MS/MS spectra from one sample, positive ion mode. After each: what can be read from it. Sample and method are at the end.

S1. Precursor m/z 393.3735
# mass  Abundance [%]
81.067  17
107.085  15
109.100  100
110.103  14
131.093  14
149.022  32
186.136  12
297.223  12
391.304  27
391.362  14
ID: Ion formula probably C26H49O2+. RT = 502 s

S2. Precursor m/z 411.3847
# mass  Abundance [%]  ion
81.072  14
91.054  7  C7H7+
109.102  100  C8H13+
127.111  44  C8H15O+
147.120  6
159.114  6
185.135  6
187.150  6
394.387  6
395.364  11
ID: Ion formula probably C26H51O3+. Estimated probability 0.60. RT = 503 s.
Structure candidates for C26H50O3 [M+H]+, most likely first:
- 4-(oxolan-2-yl)butan-2-yl octadecanoate, CCCCCCCCCCCCCCCCCC(=O)OC(C)CCC1CCCO1, p=0.08
- 6-(oxiran-2-yl)hexyl octadecanoate, CCCCCCCCCCCCCCCCCC(=O)OCCCCCCC1CO1, p=0.04
- not listed, p=0.88

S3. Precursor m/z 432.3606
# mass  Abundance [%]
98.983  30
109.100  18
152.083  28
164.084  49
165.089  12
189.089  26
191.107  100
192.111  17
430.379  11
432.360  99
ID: Candidate ion formulas, none certain: C24H51NO3P+ 0.24. RT = 504 s

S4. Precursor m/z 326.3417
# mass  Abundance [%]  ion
105.067  3
129.065  2
143.088  2
210.034  3
229.195  4
284.295  29  C18H38NO+
285.298  7
286.310  4  C18H40NO+
324.314  3
326.341  100  C21H44NO+ precursor
ID: Ion formula probably C21H44NO+. Estimated probability 0.89. RT = 504 s.
Structure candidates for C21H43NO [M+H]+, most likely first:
- N-propan-2-yloctadecanamide, CCCCCCCCCCCCCCCCCC(=O)NC(C)C, p=0.12
- 16-methyl-N-propan-2-ylheptadecanamide, CC(C)CCCCCCCCCCCCCCC(=O)NC(C)C, p=0.05
- not listed, p=0.83

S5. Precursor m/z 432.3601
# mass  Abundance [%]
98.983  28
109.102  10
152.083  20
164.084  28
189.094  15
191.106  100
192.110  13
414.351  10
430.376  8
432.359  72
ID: Candidate ion formulas, none certain: C24H51NO3P+ 0.13. RT = 504 s

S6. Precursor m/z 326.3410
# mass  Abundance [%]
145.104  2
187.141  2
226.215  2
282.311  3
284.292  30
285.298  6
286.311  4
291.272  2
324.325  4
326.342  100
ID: Composition C21H44NO+; not identified further. This scan alone may not settle the call. RT = 505 s

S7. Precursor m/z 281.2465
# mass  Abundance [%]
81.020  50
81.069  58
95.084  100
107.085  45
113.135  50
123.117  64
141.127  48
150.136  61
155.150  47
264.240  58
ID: Composition C18H33O2+; not identified further. This scan alone may not settle the call. Some main peaks are unassigned, so the spectrum may be mixed. RT = 505 s

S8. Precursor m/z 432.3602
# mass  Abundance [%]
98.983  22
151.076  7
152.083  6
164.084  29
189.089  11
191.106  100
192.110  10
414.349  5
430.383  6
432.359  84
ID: By mass alone: 151.076 C9H11O2+. Candidate ion formulas, none certain: C26H46N3O2+ 0.38. RT = 505 s

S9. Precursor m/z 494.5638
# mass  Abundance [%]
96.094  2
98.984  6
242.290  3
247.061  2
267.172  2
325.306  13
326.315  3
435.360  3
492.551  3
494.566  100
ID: Ion formula probably C34H72N+. This scan alone may not settle the call. RT = 506 s

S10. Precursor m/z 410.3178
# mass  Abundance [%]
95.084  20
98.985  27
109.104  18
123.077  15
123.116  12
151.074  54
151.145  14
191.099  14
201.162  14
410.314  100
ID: Unknown. RT = 506 s

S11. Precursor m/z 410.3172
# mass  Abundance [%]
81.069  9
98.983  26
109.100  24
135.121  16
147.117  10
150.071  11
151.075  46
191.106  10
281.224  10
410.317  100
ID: By mass alone: 147.117 C11H15+, 109.100 C8H13+. RT = 507 s

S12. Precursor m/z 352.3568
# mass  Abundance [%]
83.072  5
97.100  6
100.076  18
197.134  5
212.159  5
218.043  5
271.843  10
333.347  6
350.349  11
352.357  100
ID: Ion formula probably C23H46NO+. This scan alone may not settle the call. RT = 507 s

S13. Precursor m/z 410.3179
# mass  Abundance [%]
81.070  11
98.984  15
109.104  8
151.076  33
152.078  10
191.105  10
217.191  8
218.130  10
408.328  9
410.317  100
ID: By mass alone: 81.070 C6H9+. RT = 508 s

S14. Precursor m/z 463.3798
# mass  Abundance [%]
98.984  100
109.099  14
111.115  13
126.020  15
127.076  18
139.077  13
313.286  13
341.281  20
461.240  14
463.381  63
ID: By mass alone: 127.076 C7H11O2+. RT = 508 s

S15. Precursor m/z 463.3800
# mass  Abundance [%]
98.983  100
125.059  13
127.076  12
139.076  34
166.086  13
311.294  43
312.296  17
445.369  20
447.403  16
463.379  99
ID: Composition C29H51O4+; not identified further. This scan alone may not settle the call. RT = 510 s

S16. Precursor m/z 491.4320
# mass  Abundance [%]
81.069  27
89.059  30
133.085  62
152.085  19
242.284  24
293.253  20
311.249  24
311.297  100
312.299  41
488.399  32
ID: By mass alone: 89.059 C4H9O2+, 81.069 C6H9+. Commonly read as 89.059 (polyethylene glycol unit), though other structures fit. RT = 510 s

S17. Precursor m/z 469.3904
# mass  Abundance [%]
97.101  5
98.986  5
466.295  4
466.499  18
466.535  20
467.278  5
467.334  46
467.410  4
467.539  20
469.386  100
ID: By mass alone: 97.101 C7H13+. RT = 510 s

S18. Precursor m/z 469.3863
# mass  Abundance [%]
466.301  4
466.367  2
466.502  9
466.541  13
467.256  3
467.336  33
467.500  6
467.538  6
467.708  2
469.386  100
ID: Ion formula probably C26H54NaO5+. Another ion of the same compound would help confirm this. RT = 510 s

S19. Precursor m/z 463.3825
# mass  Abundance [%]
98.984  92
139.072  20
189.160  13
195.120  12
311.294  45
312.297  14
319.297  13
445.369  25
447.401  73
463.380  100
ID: Unknown. RT = 511 s

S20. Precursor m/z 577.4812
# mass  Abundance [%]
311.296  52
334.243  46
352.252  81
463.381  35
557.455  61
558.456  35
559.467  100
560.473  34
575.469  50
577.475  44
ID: Ion formula probably C36H65O5+. RT = 511 s

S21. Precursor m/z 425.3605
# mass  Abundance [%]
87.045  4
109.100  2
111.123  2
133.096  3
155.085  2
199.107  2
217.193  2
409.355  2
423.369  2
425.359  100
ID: Ion formula probably C26H49O4+. This scan alone may not settle the call. RT = 512 s

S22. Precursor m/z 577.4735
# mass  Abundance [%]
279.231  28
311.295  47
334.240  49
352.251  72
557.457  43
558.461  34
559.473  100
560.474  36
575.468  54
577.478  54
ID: No confident match or formula. RT = 513 s

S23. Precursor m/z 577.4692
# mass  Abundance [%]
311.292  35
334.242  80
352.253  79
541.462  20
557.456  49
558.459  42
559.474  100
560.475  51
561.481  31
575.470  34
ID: Ion formula probably C32H65O8+. This scan alone may not settle the call. Some main peaks are unassigned, so the spectrum may be mixed. RT = 513 s

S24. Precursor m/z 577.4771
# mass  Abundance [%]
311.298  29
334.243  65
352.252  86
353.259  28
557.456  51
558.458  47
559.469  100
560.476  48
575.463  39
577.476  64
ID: Not annotated. RT = 514 s

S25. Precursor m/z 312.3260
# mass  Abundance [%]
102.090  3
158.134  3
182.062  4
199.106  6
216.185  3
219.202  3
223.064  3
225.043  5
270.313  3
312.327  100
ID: Ion formula probably C20H42NO+. RT = 515 s

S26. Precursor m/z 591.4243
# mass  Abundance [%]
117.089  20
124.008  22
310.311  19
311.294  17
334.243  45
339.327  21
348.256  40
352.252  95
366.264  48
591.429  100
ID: No confident match or formula. RT = 516 s

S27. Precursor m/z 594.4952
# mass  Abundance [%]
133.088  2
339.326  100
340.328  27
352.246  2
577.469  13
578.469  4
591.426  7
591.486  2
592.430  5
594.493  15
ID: Likely formula C32H64O8 ([M+NH4]+, ion C32H68NO8+). Some main peaks are unassigned, so the spectrum may be mixed. RT = 517 s

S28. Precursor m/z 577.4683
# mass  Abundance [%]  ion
334.242  18
339.326  100  C22H43O2+
340.331  26
352.251  29
557.454  7
558.457  7
559.473  23
560.476  6
575.471  5
577.470  16  C32H65O8+ precursor
ID: Ion formula probably C32H65O8+. This scan alone may not settle the call. Estimated probability 0.74. RT = 518 s

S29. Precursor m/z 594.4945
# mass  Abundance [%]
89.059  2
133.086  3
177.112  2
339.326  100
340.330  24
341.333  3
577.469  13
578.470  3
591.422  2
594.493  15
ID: Likely formula C32H64O8 ([M+NH4]+, ion C32H68NO8+). Some main peaks are unassigned, so the spectrum may be mixed. RT = 518 s

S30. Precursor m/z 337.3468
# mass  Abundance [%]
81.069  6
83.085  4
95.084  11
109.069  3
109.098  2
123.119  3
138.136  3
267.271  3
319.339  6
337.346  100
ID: Ion formula probably C23H45O+. RT = 519 s

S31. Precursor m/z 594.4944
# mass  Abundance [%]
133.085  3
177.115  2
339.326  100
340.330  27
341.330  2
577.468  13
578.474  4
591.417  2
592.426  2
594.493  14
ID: Likely formula C32H64O8 ([M+NH4]+, ion C32H68NO8+). Some main peaks are unassigned, so the spectrum may be mixed. RT = 519 s

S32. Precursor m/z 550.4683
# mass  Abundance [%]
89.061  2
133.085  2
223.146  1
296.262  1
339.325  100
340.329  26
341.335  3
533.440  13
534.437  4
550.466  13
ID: Likely formula C30H60O7 ([M+NH4]+, ion C30H64NO7+). Some main peaks are unassigned, so the spectrum may be mixed. RT = 519 s

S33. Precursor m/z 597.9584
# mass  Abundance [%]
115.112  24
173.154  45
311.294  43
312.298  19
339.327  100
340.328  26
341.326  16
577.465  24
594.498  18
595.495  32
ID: By mass alone: 173.154 C10H21O2+, 115.112 C7H15O+. RT = 524 s

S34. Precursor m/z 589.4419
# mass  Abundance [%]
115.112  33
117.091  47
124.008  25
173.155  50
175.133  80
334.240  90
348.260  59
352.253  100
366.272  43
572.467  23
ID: Ion formula probably C36H61O6+. This scan alone may not settle the call. Some main peaks are unassigned, so the spectrum may be mixed. RT = 524 s

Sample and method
Sample origin: Homo sapiens
Instrument: maXis
Study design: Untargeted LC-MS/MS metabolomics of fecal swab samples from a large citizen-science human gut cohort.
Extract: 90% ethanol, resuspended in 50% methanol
Material: feces
Study: AmericanGut3K dataset
